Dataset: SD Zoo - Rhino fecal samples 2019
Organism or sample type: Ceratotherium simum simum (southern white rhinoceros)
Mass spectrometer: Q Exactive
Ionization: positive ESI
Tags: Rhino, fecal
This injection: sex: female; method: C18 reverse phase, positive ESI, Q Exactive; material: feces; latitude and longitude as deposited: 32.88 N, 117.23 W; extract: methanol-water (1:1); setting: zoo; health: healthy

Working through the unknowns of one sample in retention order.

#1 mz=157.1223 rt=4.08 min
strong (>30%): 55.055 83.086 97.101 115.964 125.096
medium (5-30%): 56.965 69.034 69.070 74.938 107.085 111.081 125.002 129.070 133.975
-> Tentative composition C9H17O2+. (p = 0.74).
Peak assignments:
125.096 = C8H13O+ (CH4O lost)
111.081 = C7H11O+ (C2H6O lost)
107.085 = C8H11+ (CH6O2 lost)
97.101 = C7H13+ (C2H4O2 lost)
83.086 = C6H11+ (C3H6O2 lost)
69.070 = C5H9+ (C4H8O2 lost)
69.034 = C4H5O+ (C5H12O lost)
55.055 = C4H7+

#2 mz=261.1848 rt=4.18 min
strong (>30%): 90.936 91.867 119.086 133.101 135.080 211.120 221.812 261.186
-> Tentative composition C17H25O2+.

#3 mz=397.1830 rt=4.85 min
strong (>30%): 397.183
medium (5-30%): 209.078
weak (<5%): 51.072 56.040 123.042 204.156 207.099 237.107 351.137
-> Tentative composition C18H30NaO8+. (p = 0.85).
Peak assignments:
397.183 = C18H30NaO8+ precursor
209.078 = C9H14NaO4+
207.099 = C10H16NaO3+
123.042 = C5H8NaO2+
Candidates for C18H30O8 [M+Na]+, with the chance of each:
tetraethyl hexane-1,1,6,6-tetracarboxylate, CCOC(=O)C(CCCCC(C(=O)OCC)C(=O)OCC)C(=O)OCC (0.33)
tetraethyl hexane-2,2,3,3-tetracarboxylate, CCOC(=O)C(CC)(C(=O)OCC)C(CC)(C(=O)OCC)C(=O)OCC (0.07)
not listed (0.60)

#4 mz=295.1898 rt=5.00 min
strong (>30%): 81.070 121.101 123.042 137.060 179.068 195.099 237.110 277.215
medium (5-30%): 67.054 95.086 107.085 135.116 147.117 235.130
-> Composition C17H27O4+; not identified further. This scan alone may not settle the call.

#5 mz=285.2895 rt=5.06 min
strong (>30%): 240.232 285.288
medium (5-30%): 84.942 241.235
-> [M+H]+ of C17H36N2O; a weak lead is N-[3-(Dimethylamino)propyl]dodecanamide, CCCCCCCCCCCC(=O)NCCCN(C)C or something close to it. (p = 0.51).
Peak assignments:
285.288 = C17H37N2O+ precursor
240.232 = C15H30NO+ (C2H7N lost)
Candidates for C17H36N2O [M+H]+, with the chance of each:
N-[3-(Dimethylamino)propyl]dodecanamide, CCCCCCCCCCCC(=O)NCCCN(C)C (0.51)
N-[2-(dimethylamino)ethyl]tridecanamide, CCCCCCCCCCCCC(=O)NCCN(C)C (0.08)
N-[3-(ethylamino)propyl]dodecanamide, CCCCCCCCCCCC(=O)NCCCNCC (0.05)
not listed (0.36)

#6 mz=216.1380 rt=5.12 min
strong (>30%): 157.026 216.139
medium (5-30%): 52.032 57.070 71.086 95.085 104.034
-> Tentative composition C14H18NO+.

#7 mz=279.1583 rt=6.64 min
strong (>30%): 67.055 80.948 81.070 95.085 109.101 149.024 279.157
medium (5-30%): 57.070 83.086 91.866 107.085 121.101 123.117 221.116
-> Likely formula C16H22O4 ([M+H]+, ion C16H23O4+). This scan alone may not settle the call. (p = 0.82).
Peak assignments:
279.157 = C16H23O4+ precursor
221.116 = C13H17O3+ (C3H6O lost)
149.024 = C8H5O3+
123.117 = C9H15+
121.101 = C9H13+
109.101 = C8H13+
107.085 = C8H11+
95.085 = C7H11+
83.086 = C6H11+
81.070 = C6H9+
67.055 = C5H7+
57.070 = C4H9+
